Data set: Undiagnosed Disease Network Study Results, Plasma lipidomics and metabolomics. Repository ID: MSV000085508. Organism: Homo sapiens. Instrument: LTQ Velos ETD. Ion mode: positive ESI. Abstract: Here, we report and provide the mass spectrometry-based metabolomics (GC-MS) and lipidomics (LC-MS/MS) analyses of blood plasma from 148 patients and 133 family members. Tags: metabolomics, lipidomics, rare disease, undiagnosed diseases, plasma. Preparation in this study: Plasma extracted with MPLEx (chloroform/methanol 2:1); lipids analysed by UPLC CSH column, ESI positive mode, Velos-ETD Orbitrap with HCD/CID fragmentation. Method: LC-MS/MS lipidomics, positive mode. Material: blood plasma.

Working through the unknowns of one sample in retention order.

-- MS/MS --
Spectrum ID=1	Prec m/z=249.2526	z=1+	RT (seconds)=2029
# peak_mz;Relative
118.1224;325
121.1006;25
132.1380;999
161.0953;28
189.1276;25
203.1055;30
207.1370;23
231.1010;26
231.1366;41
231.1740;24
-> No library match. No formula scored well. Small ions: 132.1380 C7H18NO+, 118.1224 C6H16NO+.

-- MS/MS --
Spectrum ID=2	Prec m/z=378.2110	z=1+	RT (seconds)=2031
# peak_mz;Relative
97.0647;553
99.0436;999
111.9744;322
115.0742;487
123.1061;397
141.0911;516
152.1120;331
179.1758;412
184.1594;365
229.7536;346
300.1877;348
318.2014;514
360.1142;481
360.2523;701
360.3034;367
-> Tentative composition C17H32NO8+. The call may need more than this one scan.

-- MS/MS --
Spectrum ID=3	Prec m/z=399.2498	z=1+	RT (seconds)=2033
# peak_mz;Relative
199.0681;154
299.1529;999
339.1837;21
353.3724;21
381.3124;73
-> The ion is C18H40O7P+. This scan alone may not settle the call. Some main peaks are unassigned, so the spectrum may be mixed.

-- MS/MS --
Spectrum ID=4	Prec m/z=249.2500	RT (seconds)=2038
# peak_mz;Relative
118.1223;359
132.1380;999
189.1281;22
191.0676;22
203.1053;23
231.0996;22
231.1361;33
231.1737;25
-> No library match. No formula scored well.

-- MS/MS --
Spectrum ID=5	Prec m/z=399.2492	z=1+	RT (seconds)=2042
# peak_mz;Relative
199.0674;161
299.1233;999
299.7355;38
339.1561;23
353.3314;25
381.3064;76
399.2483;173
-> The ion is C18H40O7P+. This scan alone may not settle the call.
